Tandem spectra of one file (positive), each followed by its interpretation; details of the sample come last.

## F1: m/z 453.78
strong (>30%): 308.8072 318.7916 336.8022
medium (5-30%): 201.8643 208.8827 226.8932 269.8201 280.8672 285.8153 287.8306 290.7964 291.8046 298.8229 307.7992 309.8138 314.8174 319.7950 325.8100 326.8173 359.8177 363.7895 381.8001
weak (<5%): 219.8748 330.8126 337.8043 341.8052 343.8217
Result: Likely inorganic or metal-containing ion. tR 611 s.

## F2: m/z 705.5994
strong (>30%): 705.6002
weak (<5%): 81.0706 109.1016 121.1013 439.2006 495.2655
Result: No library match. No confident formula. Small ions: 121.1013 C9H13+, 109.1016 C8H13+, 81.0706 C6H9+. tR 611 s.

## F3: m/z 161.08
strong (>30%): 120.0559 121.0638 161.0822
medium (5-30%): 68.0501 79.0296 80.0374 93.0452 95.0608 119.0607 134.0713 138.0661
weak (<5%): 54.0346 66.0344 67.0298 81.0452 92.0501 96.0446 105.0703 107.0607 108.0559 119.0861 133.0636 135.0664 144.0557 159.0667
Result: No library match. No confident formula. Small ions: 107.0607 C6H7N2+, 96.0446 C5H6NO+, 95.0608 C5H7N2+, 93.0452 C5H5N2+, 79.0296 C4H3N2+, 68.0501 C4H6N+, 66.0344 C4H4N+. tR 611 s.

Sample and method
Source: Euphorbiaceae
MS platform: Q-Exactive Plus
Preparation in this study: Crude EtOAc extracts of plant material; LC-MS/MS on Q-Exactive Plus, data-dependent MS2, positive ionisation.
Material: plant crude extract
Setting: New Caledonia
Extract: ethyl acetate
Method: Q-Exactive Plus, ddMS2, positive mode
Project: New Caledonian Euphorbiaceae part2
